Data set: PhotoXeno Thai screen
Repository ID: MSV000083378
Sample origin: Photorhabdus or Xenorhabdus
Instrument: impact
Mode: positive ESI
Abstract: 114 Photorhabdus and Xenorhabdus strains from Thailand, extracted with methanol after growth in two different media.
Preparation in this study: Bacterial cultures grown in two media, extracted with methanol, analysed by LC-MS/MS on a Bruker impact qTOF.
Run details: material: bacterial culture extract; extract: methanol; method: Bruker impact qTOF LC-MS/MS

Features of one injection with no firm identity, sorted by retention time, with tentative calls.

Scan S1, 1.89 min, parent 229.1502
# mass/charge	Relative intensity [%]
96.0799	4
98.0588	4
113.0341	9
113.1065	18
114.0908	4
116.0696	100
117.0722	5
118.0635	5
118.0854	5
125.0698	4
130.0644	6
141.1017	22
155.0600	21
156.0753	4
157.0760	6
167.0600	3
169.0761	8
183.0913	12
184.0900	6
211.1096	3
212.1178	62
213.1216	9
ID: Fragments with one fitting formula: 118.0854 C5H12NO2+. No confident formula. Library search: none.

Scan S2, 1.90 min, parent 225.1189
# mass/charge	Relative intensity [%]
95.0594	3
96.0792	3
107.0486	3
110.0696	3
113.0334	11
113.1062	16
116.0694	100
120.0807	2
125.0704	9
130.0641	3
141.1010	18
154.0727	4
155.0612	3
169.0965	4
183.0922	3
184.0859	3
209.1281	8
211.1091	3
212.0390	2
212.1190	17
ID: Fragments with one fitting formula: 116.0694 C5H10NO2+, 113.1062 C6H13N2+. No confident formula. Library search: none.

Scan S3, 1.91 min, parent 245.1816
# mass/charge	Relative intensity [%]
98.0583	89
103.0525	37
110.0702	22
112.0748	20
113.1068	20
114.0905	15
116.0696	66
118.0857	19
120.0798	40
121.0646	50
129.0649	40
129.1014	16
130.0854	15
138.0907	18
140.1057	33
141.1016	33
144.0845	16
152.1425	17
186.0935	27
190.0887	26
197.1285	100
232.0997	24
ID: Fragments with one fitting formula: 113.1068 C6H13N2+. Candidate ion formulas, none certain: C12H25N2O3+ 0.11. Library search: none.

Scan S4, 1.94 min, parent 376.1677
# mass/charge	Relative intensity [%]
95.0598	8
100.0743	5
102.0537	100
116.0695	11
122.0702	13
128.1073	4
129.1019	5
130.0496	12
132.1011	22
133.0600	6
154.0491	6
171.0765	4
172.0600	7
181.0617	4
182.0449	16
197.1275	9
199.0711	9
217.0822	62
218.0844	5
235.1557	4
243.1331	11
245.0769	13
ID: Main product ions: 182.0449 C8H8NO4+, 132.1011 C6H14NO2+, 102.0537 C4H8NO2+. Likely formula C15H25N3O8 ([M+H]+, ion C15H26N3O8+). Estimated probability 0.97.
Structure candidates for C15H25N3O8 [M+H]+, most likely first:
- Asp-Glu-Ile, CCC(C)C(NC(=O)C(CCC(=O)O)NC(=O)C(N)CC(=O)O)C(=O)O (7%)
- Asp-Glu-Leu, CC(C)CC(NC(=O)C(CCC(=O)O)NC(=O)C(N)CC(=O)O)C(=O)O (6%)
- something else (87%)

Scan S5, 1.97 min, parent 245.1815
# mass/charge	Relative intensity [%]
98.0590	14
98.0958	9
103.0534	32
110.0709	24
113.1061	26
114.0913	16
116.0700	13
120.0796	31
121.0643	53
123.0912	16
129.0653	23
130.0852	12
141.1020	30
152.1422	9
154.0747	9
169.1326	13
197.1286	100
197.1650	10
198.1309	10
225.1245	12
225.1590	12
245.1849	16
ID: Fragments with one fitting formula: 98.0958 C6H12N+. Candidate ion formulas, none certain: C12H25N2O3+ 0.15. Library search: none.

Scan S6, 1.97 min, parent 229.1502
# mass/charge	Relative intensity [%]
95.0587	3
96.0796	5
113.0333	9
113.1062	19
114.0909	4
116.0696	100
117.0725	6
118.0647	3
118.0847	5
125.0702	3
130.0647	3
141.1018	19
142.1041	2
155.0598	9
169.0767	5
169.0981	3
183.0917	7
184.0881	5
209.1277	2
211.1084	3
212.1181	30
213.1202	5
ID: Fragments with one fitting formula: 118.0847 C5H12NO2+. No confident formula. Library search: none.

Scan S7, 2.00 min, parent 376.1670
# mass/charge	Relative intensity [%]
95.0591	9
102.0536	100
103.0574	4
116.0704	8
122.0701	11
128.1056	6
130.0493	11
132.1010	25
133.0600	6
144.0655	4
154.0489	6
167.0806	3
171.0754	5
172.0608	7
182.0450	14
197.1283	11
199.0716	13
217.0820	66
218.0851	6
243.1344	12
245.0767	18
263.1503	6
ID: Fragment formulas: 217.0820 C8H13N2O5+, 102.0536 C4H8NO2+. Likely formula C15H25N3O8 ([M+H]+, ion C15H26N3O8+). Estimated probability 0.97.
Structure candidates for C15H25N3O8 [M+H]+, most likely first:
- Asp-Glu-Ile, CCC(C)C(NC(=O)C(CCC(=O)O)NC(=O)C(N)CC(=O)O)C(=O)O (7%)
- Asp-Glu-Leu, CC(C)CC(NC(=O)C(CCC(=O)O)NC(=O)C(N)CC(=O)O)C(=O)O (6%)
- something else (87%)

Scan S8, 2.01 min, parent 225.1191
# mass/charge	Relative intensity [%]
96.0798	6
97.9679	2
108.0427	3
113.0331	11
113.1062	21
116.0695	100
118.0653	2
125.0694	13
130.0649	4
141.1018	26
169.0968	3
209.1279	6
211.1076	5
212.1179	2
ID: Ion formula probably C11H17N2O3+. A better scan would help confirm this. Estimated probability 0.61.

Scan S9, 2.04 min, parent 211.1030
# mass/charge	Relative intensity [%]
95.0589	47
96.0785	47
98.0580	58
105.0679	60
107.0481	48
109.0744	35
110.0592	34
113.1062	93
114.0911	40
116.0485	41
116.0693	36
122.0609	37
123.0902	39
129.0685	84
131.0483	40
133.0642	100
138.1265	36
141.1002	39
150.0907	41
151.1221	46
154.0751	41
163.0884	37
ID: Fragments with one fitting formula: 116.0693 C5H10NO2+, 113.1062 C6H13N2+. No confident formula. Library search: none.

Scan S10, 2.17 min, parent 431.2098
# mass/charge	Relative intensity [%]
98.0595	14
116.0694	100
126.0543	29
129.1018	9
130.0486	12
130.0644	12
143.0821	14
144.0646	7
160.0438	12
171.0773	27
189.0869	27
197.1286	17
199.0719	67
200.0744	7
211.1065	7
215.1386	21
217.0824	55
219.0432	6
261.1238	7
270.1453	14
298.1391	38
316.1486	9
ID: Fragment formulas: 298.1391 C13H20N3O5+, 126.0543 C6H8NO2+, 116.0694 C5H10NO2+. Likely formula C18H30N4O8 ([M+H]+, ion C18H31N4O8+). Estimated probability 0.85.

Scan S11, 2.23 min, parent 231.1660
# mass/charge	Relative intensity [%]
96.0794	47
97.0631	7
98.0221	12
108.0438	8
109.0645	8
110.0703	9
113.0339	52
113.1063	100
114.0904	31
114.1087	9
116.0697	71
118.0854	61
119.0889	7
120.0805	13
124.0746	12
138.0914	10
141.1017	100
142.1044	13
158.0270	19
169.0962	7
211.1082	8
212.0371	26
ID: No confident formula. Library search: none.

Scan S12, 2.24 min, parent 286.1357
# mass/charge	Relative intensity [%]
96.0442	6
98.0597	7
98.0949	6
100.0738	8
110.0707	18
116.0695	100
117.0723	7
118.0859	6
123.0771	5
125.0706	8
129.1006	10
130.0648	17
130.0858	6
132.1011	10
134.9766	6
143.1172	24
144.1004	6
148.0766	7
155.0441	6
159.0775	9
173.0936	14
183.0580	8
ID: Fragments with one fitting formula: 118.0859 C5H12NO2+, 116.0695 C5H10NO2+, 98.0949 C6H12N+. No confident formula. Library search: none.

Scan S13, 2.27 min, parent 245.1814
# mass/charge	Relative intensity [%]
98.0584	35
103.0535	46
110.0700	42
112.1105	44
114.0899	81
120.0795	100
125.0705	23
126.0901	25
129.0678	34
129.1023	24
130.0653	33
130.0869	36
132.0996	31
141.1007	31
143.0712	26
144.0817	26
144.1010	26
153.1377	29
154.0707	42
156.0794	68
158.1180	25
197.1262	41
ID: No confident formula. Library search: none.

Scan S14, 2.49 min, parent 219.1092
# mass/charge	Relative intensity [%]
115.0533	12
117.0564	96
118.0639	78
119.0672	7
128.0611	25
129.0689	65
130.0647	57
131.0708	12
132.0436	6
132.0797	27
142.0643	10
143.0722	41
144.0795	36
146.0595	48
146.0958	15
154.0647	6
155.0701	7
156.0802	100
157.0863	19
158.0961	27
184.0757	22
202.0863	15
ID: Mass differences fit C2H5NO2 to 144.0795. Assigned ions: 156.0802 C11H10N+, 118.0639 C8H8N+. Likely formula C12H14N2O2 ([M+H]+, ion C12H15N2O2+). Estimated probability 0.72.

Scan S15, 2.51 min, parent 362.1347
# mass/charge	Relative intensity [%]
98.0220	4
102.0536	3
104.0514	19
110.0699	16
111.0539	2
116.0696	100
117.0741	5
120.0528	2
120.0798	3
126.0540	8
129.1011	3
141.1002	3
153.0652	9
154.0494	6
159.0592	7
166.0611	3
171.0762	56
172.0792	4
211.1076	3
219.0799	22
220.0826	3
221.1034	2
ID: Fragment formulas: 171.0762 C7H11N2O3+, 116.0696 C5H10NO2+. [M+H]+ of C14H23N3O6S; a weak lead is Asp-Met-Pro, CSCCC(NC(=O)C(N)CC(=O)O)C(=O)N1CCCC1C(=O)O or something close to it. Estimated probability 0.52.
Structure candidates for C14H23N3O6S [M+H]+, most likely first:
- Asp-Met-Pro, CSCCC(NC(=O)C(N)CC(=O)O)C(=O)N1CCCC1C(=O)O (41%)
- Met-Asp-Pro, CSCCC(N)C(=O)NC(CC(=O)O)C(=O)N1CCCC1C(=O)O (4%)
- something else (55%)

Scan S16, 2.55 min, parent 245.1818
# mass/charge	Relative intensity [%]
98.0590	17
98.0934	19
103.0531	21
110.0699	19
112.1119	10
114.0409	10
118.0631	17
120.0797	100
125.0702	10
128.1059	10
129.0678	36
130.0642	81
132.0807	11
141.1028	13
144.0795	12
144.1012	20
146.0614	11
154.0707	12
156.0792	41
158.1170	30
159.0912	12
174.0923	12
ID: Fragments with one fitting formula: 112.1119 C7H14N+. No confident formula. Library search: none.

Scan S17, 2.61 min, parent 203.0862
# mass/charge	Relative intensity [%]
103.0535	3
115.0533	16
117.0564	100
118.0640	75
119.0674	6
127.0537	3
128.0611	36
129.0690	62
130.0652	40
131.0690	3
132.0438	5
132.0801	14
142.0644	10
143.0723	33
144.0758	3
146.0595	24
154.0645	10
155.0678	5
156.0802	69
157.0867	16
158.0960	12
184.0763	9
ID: Ion formula probably C12H12NO2+. What was isolated is the M+1 isotope of that ion. Estimated probability 0.69.

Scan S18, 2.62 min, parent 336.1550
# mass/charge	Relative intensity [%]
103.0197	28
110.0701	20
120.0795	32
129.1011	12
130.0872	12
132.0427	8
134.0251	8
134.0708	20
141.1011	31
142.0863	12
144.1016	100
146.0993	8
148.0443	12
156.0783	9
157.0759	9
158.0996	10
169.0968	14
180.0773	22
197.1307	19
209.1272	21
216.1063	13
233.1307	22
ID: Fragments with one fitting formula: 130.0872 C6H12NO2+. No confident formula. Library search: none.

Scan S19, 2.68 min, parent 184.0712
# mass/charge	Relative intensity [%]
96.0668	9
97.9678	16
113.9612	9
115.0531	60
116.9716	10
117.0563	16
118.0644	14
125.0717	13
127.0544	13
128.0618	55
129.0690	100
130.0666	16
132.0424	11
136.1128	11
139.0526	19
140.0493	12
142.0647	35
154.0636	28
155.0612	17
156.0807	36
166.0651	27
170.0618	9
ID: No confident formula. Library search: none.

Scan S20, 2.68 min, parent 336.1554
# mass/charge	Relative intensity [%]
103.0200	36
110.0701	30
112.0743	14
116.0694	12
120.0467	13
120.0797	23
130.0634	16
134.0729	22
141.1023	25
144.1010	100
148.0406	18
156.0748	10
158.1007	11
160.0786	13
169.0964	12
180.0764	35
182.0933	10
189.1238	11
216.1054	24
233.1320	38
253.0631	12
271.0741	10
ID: Fragments with one fitting formula: 116.0694 C5H10NO2+. Candidate ion formulas, none certain: C13H26N3O5S+ 0.09. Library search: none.

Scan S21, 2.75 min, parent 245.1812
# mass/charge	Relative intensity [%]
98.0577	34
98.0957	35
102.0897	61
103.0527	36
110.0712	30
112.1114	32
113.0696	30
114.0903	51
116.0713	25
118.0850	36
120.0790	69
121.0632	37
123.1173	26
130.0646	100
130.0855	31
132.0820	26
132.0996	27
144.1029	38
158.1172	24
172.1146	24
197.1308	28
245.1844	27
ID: Fragments with one fitting formula: 123.1173 C9H15+, 112.1114 C7H14N+, 98.0957 C6H12N+. No confident formula. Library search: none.

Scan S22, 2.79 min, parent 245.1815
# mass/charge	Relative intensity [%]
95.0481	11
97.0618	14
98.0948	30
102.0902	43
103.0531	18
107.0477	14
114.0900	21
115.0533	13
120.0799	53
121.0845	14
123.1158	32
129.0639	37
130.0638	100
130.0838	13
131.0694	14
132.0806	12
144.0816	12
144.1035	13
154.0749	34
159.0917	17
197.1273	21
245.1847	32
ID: Fragments with one fitting formula: 98.0948 C6H12N+. Candidate ion formulas, none certain: C12H25N2O3+ 0.24. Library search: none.
